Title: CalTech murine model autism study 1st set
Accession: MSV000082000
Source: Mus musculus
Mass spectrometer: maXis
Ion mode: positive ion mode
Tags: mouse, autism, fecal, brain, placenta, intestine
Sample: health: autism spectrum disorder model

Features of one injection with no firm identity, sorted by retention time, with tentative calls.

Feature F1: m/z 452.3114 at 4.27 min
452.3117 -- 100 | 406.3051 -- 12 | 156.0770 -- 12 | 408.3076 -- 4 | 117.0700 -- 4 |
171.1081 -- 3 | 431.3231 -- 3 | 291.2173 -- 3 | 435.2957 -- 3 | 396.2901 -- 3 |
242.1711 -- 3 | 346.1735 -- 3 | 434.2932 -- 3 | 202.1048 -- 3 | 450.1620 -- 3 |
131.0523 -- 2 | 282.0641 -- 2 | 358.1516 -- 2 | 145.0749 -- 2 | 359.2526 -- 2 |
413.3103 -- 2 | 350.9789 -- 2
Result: Mass differences fit CH2O2 to 406.3051. Fragments with one fitting formula: 145.0749 C9H9N2+, 117.0700 C9H9+. Tentative formulas, best first: C24H42N3O5+ 0.20. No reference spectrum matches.

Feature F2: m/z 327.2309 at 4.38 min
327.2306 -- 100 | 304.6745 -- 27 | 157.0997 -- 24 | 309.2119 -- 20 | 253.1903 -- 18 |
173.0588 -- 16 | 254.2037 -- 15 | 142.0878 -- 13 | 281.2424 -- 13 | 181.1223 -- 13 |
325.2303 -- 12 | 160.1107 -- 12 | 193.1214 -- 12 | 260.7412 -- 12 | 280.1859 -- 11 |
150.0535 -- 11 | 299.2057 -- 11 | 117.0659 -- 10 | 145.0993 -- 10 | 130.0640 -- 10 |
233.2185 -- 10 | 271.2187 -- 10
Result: Best ion formula, uncertain: C22H31O2+.

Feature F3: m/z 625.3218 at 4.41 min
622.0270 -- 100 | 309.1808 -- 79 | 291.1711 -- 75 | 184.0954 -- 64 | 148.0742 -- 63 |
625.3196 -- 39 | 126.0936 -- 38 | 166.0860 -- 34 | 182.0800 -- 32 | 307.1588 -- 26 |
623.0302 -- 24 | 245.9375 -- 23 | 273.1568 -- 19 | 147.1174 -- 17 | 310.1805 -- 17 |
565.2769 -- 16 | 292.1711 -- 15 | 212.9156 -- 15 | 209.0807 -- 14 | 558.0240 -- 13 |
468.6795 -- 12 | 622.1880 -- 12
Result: Best ion formula, uncertain: C33H45N4O8+. This spectrum alone may not be enough to confirm it.

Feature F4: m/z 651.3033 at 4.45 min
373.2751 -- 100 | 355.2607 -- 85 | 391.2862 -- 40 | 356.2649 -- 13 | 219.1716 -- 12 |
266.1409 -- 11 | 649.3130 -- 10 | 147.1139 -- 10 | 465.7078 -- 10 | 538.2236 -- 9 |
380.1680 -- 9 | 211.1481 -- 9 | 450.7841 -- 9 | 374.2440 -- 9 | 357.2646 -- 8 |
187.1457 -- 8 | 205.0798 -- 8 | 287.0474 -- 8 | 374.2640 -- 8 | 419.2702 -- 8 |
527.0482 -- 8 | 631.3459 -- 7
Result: Best ion formula, uncertain: C30H51O13S+.

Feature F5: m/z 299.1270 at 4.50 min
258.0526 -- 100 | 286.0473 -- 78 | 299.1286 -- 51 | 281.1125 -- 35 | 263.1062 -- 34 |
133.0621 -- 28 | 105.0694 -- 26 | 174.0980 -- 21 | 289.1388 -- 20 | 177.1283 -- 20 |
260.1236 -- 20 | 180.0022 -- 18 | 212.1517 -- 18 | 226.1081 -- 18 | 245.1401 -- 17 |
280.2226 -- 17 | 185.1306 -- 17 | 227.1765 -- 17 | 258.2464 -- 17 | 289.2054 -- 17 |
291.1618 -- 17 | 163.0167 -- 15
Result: Mass differences fit 2 H2O to 263.1062. Best ion formula, uncertain: C18H19O4+. Much of the strong signal is not assigned to this ion.

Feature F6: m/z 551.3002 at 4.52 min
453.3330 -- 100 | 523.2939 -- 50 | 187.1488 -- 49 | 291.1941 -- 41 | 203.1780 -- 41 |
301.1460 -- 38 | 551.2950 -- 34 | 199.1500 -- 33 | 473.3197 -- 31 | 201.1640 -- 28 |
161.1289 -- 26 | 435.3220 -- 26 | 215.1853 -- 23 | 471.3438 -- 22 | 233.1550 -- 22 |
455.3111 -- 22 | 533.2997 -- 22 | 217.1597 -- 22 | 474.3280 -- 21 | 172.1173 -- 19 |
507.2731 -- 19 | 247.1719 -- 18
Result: Mass differences fit SO3 to 471.3438. Best ion formula, uncertain: C28H48NaO7S+.

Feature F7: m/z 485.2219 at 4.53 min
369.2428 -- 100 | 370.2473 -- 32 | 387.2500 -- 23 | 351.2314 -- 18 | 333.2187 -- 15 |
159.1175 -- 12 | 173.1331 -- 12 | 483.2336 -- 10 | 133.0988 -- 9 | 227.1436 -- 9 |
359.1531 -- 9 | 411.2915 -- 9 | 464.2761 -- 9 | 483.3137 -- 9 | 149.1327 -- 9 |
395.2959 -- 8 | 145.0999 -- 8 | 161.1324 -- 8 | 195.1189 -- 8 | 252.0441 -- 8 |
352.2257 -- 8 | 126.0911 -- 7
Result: Fragments with one fitting formula: 161.1324 C12H17+, 149.1327 C11H17+, 126.0911 C7H12NO+. No formula scored well. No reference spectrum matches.

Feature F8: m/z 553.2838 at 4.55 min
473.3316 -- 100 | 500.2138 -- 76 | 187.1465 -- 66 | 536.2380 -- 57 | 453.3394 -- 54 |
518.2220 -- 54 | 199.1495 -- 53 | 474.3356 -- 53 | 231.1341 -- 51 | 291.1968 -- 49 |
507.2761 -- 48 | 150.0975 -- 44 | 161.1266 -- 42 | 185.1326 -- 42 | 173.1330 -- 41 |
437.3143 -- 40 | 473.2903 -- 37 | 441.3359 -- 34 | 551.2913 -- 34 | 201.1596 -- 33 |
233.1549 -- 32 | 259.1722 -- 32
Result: Mass differences fit CH2O2 to 507.2761. No formula scored well. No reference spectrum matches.

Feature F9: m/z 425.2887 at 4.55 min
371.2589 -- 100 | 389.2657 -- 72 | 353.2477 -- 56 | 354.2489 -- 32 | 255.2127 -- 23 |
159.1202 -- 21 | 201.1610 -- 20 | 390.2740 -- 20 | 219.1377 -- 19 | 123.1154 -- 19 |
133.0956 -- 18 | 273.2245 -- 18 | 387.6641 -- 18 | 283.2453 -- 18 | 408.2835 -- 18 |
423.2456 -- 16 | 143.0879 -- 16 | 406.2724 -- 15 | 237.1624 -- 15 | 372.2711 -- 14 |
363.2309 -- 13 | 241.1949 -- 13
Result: Mass differences fit 2 H2O to 389.2657. Ion C24H41O6+, likely [M+H]+ of C24H40O6; structure open.

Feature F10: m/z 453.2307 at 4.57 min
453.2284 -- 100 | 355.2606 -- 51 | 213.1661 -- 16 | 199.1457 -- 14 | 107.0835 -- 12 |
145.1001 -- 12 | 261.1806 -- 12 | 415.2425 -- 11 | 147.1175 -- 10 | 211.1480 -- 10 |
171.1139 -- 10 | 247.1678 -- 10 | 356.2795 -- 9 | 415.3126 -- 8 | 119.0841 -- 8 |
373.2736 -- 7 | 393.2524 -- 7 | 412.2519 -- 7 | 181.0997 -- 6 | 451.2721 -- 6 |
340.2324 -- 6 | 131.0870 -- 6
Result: Mass differences fit SO3 to 373.2736. Best ion formula, uncertain: C24H37O6S+. Another ion of the same compound would help confirm this.

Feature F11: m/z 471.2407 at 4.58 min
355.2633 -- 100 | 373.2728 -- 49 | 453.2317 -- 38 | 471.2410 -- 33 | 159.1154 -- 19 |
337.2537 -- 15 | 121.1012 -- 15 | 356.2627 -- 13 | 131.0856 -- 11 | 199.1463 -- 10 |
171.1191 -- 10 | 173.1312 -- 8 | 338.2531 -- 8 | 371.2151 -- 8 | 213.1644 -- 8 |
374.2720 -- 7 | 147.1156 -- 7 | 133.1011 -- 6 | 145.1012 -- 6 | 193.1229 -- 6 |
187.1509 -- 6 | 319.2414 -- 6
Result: Best ion formula, uncertain: C24H39O7S+.

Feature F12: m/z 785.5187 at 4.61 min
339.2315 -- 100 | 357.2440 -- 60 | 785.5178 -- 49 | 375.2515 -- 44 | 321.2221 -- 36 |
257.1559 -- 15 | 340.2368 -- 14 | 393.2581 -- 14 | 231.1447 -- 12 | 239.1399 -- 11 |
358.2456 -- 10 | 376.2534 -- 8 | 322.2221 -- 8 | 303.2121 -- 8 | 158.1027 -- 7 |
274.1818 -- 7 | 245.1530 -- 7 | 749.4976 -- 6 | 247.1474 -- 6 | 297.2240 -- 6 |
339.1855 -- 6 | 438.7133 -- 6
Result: Best ion formula, uncertain: C46H73O10+. Another ion of the same compound would help confirm this.

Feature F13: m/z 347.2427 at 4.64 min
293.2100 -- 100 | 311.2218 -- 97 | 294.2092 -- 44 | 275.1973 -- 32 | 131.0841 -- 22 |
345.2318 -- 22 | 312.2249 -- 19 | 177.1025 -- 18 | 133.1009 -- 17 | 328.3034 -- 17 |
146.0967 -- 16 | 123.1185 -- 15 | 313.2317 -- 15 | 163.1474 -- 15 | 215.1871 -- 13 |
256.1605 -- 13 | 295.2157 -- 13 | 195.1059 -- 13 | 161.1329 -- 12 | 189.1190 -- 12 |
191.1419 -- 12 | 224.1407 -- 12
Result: Mass differences fit 2 H2O to 311.2218, 3 H2O to 293.2100. Best ion formula, uncertain: C18H35O6+. Much of the strong signal is not assigned to this ion.

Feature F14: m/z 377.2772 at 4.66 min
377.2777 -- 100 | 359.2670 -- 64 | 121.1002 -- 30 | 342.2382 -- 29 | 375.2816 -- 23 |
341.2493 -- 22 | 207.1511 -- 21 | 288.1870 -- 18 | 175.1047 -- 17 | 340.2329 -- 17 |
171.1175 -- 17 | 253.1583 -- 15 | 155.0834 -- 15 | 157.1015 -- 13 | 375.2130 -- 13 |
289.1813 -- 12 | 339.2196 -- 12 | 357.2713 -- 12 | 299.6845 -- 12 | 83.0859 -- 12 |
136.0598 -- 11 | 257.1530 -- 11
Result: Mass differences fit H2O to 359.2670, HF to 357.2713. Fragments with one fitting formula: 121.1002 C9H13+, 83.0859 C6H11+. No formula scored well. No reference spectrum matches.

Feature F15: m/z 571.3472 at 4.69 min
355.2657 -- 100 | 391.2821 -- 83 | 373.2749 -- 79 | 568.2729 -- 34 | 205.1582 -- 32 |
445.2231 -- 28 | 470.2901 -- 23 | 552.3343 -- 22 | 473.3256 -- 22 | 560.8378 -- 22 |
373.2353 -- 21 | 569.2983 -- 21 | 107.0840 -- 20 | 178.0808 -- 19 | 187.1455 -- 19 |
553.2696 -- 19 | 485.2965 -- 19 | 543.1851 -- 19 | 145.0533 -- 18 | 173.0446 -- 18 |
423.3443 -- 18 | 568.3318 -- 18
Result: Mass differences fit C6H12O6 to 391.2821. Best ion formula, uncertain: C30H51O10+.
